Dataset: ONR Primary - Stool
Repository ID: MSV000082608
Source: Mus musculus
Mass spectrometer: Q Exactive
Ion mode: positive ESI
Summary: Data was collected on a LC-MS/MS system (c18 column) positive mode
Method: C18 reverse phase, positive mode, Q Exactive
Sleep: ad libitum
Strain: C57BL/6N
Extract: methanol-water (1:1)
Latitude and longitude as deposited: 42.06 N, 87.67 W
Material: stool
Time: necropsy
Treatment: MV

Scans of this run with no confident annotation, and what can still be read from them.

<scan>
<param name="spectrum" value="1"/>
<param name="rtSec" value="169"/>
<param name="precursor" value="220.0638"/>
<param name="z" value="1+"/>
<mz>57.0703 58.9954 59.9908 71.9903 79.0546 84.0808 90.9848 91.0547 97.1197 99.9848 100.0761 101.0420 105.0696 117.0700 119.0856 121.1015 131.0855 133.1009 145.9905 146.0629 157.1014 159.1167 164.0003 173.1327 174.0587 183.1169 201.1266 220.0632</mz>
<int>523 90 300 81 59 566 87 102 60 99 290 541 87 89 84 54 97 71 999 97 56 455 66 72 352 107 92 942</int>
<assignment>"C4H9+" "C2H3S+" "CH2NS+" "C2H2NS+" "C6H7+" "C5H10N+" "C2H3O2S+" "C7H7+" "" "C3H2NOS+" "C5H10NO+" "C5H9S+" "C8H9+" "" "" "" "" "" "C4H4NO3S+" "C6H12NOS+" "" "" "C4H6NO4S+" "" "C7H12NO2S+" "" "" "C8H14NO4S+ precursor"</assignment>
</scan>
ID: C8H14NO4S+; most likely C8H13NO4S as [M+H]+. No structure assigned. This scan alone may not settle the call.

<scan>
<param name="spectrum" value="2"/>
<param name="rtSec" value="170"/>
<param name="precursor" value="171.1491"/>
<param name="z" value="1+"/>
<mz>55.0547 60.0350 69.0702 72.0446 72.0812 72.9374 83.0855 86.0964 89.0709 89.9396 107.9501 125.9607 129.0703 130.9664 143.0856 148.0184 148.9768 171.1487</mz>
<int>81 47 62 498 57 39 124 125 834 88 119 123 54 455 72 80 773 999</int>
<assignment>"C4H7+" "" "C5H9+" "C3H6NO+" "C4H10N+" "" "C6H11+" "C5H12N+" "C3H9N2O+" "" "" "" "" "" "" "" "" "C9H19N2O+ precursor"</assignment>
</scan>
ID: Tentatively 3-Cyclohexyl-1,1-dimethylurea, CN(C)C(=O)NC1CCCCC1 (C9H18N2O, [M+H]+).
Ranked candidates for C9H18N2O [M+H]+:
3-Cyclohexyl-1,1-dimethylurea, CN(C)C(=O)NC1CCCCC1 (0.59)
something else (0.41)

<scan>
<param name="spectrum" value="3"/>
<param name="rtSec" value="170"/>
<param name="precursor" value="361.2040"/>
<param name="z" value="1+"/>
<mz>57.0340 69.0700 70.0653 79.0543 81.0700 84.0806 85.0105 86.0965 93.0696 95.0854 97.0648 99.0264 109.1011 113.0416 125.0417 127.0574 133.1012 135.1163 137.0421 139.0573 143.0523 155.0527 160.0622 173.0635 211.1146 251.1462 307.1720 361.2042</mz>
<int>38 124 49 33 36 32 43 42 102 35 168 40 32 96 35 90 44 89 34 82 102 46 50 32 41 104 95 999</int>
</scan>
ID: Losses from the precursor: 3 H2O to 307.1720. By mass alone: 135.1163 C10H15+, 133.1012 C10H13+, 109.1011 C8H13+, 97.0648 C6H9O+, 95.0854 C7H11+, 93.0696 C7H9+, 86.0965 C5H12N+, 84.0806 C5H10N+, 81.0700 C6H9+, 79.0543 C6H7+, 70.0653 C4H8N+, 69.0700 C5H9+, 57.0340 C3H5O+.

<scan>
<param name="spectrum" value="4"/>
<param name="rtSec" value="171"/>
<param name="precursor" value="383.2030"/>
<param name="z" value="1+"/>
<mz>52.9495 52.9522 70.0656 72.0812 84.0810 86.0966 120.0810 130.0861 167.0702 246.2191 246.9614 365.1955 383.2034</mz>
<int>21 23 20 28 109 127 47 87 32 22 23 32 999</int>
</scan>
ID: By mass alone: 130.0861 C6H12NO2+, 120.0810 C8H10N+, 86.0966 C5H12N+, 84.0810 C5H10N+, 72.0812 C4H10N+, 70.0656 C4H8N+. Candidate ion formulas, none certain: C15H31N2O9+ (74% of fragment height).

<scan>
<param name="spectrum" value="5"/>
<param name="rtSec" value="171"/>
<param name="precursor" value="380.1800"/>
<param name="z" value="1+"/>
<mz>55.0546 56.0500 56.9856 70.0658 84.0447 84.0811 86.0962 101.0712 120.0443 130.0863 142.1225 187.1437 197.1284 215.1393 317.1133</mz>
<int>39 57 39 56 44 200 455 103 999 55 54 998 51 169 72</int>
<assignment>"" "C3H6N+" "" "C4H8N+" "C4H6NO+" "C5H10N+" "C5H12N+" "C4H9N2O+" "C7H6NO+" "C6H12NO2+" "C8H16NO+" "C9H19N2O2+" "C10H17N2O2+" "C10H19N2O3+" "C16H17N2O5+"</assignment>
</scan>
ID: Ion formula probably C18H26N3O6+.

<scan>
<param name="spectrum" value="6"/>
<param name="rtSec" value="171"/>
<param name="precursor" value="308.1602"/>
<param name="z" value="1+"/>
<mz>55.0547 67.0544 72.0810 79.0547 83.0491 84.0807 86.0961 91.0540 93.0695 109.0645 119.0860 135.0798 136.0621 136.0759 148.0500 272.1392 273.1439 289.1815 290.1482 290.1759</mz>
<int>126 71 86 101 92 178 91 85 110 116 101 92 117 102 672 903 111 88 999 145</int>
<assignment>"C4H7+" "C5H7+" "C4H10N+" "C6H7+" "C5H7O+" "C5H10N+" "C5H12N+" "C7H7+" "C7H9+" "C7H9O+" "C9H11+" "C9H11O+" "C7H8N2O+•" "C8H10NO+" "C7H6N3O+" "C15H18N3O2+" "" "" "C15H20N3O3+" ""</assignment>
</scan>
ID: C15H22N3O4+; most likely C15H21N3O4 as [M+H]+. No structure assigned. This scan alone may not settle the call.

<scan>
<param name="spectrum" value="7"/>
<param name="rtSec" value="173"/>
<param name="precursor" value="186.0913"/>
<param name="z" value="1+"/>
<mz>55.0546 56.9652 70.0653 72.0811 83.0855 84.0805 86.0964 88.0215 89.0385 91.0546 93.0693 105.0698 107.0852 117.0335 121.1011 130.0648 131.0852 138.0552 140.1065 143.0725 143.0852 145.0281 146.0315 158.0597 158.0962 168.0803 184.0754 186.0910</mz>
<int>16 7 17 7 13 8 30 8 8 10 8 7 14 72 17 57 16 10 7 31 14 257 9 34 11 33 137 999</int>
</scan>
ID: Losses from the precursor: H2O to 168.0803, C2H4 to 158.0597. By mass alone: 143.0852 C11H11+, 131.0852 C10H11+, 130.0648 C9H8N+, 121.1011 C9H13+, 107.0852 C8H11+, 55.0546 C4H7+.

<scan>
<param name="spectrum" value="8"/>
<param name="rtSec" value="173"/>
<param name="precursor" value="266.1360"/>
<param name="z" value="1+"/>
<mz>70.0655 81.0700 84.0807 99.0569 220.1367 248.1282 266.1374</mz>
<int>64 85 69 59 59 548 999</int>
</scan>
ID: Ion formula probably C12H21NNaO4+. Another ion of the same compound would help confirm this.

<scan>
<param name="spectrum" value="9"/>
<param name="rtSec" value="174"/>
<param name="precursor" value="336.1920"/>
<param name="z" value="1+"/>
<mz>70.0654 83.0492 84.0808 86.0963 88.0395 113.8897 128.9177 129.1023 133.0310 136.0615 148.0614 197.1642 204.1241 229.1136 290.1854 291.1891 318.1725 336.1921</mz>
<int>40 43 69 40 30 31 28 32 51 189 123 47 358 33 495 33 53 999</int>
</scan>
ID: Ion formula probably C17H26N3O4+. This scan alone may not settle the call.

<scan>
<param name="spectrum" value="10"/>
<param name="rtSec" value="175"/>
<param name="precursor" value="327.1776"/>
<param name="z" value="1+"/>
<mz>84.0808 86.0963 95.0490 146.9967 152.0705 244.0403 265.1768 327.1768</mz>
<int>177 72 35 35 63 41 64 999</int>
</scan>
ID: By mass alone: 152.0705 C8H10NO2+, 95.0490 C6H7O+, 86.0963 C5H12N+, 84.0808 C5H10N+.

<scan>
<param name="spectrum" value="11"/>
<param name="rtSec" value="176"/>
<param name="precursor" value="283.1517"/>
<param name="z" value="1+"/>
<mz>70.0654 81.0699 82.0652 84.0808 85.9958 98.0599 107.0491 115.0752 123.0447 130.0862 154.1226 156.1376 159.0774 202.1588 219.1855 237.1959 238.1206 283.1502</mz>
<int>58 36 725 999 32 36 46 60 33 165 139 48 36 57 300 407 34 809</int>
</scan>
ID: By mass alone: 154.1226 C9H16NO+, 130.0862 C6H12NO2+, 115.0752 C6H11O2+, 84.0808 C5H10N+, 82.0652 C5H8N+, 70.0654 C4H8N+.

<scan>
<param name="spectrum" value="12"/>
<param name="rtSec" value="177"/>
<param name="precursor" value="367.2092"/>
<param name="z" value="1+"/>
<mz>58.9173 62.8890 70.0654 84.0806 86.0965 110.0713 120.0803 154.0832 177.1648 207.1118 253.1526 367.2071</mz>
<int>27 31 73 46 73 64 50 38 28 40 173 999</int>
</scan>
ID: By mass alone: 120.0803 C8H10N+, 86.0965 C5H12N+, 84.0806 C5H10N+, 70.0654 C4H8N+.

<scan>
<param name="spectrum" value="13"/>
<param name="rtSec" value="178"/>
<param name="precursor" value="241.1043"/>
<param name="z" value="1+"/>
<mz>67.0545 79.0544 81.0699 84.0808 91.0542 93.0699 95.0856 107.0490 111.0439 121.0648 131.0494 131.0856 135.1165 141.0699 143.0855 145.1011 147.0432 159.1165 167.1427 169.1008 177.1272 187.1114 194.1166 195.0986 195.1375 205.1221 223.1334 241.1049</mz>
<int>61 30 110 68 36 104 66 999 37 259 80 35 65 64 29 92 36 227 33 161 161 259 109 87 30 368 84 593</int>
<assignment>"C5H7+" "" "C6H9+" "" "" "C7H9+" "C7H11+" "C7H7O+" "" "C8H9O+" "C9H7O+" "" "" "" "" "" "" "" "" "" "" "" "" "C9H16NaO3+" "" "" "" "C10H18NaO5+ precursor"</assignment>
</scan>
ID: Ion formula probably C10H18NaO5+. Another ion of the same compound would help confirm this.

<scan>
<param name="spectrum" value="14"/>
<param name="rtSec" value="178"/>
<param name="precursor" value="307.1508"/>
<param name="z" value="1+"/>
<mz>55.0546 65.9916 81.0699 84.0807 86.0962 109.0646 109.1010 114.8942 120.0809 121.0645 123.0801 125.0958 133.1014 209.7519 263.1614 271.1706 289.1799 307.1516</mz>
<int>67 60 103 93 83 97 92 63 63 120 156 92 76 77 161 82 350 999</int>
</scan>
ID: Losses from the precursor: CO2 to 263.1614. By mass alone: 133.1014 C10H13+, 125.0958 C8H13O+, 121.0645 C8H9O+, 109.1010 C8H13+, 109.0646 C7H9O+, 86.0962 C5H12N+, 84.0807 C5H10N+, 81.0699 C6H9+, 55.0546 C4H7+.

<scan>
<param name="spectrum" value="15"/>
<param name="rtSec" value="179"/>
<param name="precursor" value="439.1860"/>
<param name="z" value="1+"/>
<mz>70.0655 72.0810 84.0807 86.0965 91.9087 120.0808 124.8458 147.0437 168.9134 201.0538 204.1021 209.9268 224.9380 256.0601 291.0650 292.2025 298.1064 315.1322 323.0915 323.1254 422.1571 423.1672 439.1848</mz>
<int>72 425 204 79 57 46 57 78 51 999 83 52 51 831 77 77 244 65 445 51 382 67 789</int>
<assignment>"C4H8N+" "C4H10N+" "C5H10N+" "C5H12N+" "" "C8H10N+" "" "C9H7O2+" "" "C12H9O3+" "C12H14NO2+" "" "" "C14H10NO4+" "C18H11O4+" "" "C17H16NO4+" "C17H19N2O4+" "C19H15O5+" "" "" "" "C24H27N2O6+ precursor"</assignment>
</scan>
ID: C24H27N2O6+; most likely C24H26N2O6 as [M+H]+. No structure assigned.
